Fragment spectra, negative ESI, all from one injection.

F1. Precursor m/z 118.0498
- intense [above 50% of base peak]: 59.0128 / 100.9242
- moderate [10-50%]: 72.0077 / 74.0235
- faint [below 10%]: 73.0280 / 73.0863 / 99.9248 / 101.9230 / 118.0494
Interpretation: Likely formula C4H9NO3 ([M-H]-, ion C4H8NO3-).

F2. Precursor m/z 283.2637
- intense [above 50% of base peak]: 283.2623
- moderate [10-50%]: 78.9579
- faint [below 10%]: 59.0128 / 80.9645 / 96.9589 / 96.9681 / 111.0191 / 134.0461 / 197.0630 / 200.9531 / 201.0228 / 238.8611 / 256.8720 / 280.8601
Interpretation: Likely formula C18H36O2 ([M-H]-, ion C18H35O2-).

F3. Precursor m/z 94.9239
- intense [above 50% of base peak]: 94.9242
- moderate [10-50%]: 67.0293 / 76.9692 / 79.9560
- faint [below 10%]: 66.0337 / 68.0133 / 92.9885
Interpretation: Unknown.

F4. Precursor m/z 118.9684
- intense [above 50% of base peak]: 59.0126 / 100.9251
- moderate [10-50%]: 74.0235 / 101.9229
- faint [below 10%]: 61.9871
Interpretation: No confident match or formula.

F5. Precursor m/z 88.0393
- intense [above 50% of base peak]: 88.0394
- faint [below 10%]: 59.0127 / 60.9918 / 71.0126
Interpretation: Likely formula C3H7NO2 ([M-H]-, ion C3H6NO2-). A better scan would help confirm this.
Assigned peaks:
- 88.0394 C3H6NO2- (precursor)
- 71.0126 C3H3O2- loss of NH3
- 59.0127 C2H3O2- loss of CH3N
Chance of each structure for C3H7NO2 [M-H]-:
- Alanine, CC(N)C(=O)O 30%
- beta-Alanine, NCCC(=O)O 12%
- not listed 58%

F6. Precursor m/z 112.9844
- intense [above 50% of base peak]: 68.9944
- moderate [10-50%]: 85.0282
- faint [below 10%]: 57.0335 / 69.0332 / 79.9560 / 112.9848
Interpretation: Best ion formula, uncertain: C2F3O2-. The call may need more than this one scan.
Assigned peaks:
- 112.9848 C2F3O2- (precursor)
- 68.9944 CF3- loss of CO2
Chance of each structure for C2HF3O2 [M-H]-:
- Trifluoroacetic acid, O=C(O)C(F)(F)F 44%
- not listed 56%

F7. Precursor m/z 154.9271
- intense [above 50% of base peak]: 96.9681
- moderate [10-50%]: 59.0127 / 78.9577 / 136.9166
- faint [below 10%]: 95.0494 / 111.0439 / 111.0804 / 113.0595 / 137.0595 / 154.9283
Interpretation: Losses from the precursor: H2O to 136.9166.

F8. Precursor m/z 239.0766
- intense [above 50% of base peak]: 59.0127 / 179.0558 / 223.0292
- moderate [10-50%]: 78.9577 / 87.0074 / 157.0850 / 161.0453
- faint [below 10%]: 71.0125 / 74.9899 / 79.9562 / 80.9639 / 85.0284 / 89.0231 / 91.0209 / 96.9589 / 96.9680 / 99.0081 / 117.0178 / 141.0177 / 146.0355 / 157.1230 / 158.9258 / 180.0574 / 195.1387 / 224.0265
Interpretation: Composition C8H15O8-; not identified further.

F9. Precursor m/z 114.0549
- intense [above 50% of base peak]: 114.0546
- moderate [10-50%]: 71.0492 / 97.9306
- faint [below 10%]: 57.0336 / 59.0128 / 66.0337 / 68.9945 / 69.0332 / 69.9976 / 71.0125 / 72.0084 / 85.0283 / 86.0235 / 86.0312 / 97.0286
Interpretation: Likely formula C5H9NO2 ([M-H]-, ion C5H8NO2-).
Assigned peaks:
- 114.0546 C5H8NO2- (precursor)
- 97.0286 C5H5O2- loss of NH3
- 86.0235 C3H4NO2- loss of C2H4
- 85.0283 C4H5O2- loss of CH3N
- 72.0084 C2H2NO2- loss of C3H6
- 71.0492 C4H7O- loss of HNCO
- 71.0125 C3H3O2- loss of C2H5N
- 69.0332 C4H5O- loss of CH3NO
- 66.0337 C4H4N- loss of CH4O2
- 59.0128 C2H3O2- loss of C3H5N
- 57.0336 C3H5O- loss of C2H3NO
Chance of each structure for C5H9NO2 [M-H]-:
- Proline, O=C(O)C1CCCN1 19%
- Allylglycine, C=CCC(N)C(=O)O 5%
- not listed 76%

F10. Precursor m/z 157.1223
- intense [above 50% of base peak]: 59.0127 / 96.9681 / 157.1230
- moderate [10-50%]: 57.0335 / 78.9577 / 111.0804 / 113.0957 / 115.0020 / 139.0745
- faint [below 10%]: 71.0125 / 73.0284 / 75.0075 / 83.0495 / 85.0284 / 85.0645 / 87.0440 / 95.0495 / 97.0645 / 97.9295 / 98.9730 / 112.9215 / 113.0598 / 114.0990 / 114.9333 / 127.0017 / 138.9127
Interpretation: Likely formula C9H18O2 ([M-H]-, ion C9H17O2-).

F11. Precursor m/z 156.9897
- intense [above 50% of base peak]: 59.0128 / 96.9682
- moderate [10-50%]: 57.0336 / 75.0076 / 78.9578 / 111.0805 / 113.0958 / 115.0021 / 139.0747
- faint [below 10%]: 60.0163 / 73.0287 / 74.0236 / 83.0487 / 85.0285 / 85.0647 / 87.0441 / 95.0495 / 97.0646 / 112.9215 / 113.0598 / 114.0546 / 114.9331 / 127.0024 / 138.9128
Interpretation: Losses from the precursor: C2H4O2 to 96.9682, H3PO4 to 59.0128. Small ions: 75.0076 C2H3O3-, 59.0128 C2H3O2-.

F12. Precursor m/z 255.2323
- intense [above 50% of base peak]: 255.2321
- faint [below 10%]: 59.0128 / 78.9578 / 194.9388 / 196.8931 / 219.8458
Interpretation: Best ion formula, uncertain: C16H31O2-.

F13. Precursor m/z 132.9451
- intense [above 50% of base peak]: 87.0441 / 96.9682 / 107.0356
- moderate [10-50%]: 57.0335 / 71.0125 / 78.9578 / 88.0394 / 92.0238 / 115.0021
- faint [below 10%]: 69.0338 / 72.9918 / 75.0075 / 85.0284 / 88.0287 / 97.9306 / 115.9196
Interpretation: Losses from the precursor: HCl to 96.9682.

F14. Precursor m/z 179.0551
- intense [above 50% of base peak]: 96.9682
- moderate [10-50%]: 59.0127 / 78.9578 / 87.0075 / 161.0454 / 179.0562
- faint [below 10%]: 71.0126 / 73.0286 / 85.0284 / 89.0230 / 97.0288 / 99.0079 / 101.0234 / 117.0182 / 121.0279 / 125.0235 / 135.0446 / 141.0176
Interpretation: Composition C6H11O6-; not identified further. Much of the strong signal is not assigned to this ion.

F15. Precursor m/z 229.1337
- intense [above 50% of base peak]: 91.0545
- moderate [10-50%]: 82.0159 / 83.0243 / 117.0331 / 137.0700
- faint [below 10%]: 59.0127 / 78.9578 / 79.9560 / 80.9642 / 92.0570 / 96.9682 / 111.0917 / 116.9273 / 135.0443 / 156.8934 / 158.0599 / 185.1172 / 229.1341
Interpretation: Best ion formula, uncertain: C14H17N2O-. May be an in-source fragment.
Assigned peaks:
- 229.1341 C14H17N2O- (precursor)
- 137.0700 C7H9N2O- loss of C7H8
- 117.0331 C8H5O-
- 91.0545 C7H7-
- 83.0243 C3H3N2O-
- 82.0159 C3H2N2O-•

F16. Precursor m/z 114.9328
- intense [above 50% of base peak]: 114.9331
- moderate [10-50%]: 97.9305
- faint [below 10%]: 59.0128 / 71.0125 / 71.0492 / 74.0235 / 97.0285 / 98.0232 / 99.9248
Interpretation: No annotation.

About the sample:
Study organism: Rattus norvegicus
Acquired on: Thermo Q Exactive HF-X Orbitrap
Preparation in this study: Cells washed with PBS, quenched in methanol, extracted with methanol:water 4:1 by freeze-thaw, reconstituted in methanol:water 7:3. HSS T3 reversed-phase UPLC, Q Exactive HF-X, positive and negative ESI, full scan m/z 75-1000 with data-dependent MS2.
Method: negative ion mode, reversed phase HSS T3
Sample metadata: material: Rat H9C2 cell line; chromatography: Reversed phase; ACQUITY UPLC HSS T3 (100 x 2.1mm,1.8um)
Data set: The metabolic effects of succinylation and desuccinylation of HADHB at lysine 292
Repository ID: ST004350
